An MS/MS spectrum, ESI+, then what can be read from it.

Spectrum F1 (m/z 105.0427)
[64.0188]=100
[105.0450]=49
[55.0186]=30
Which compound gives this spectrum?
Tentative composition C6H5N2+. (p = 0.77). Eluted at 11.8 min.
Annotated peaks: 105.0450 = C6H5N2+ (precursor) | 64.0188 = C4H2N+

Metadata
MS platform: Q Exactive Plus
Preparation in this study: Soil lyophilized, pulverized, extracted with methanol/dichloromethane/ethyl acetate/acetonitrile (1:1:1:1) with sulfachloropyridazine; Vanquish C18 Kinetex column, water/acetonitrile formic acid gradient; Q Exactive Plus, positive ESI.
State: CA
Extract: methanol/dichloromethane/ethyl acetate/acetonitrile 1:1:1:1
Material: backyard soil
Setting: city: Ladera Ranch
Method: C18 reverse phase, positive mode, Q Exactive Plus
Dataset: Universtiy of Oklahoma USA soils 2019
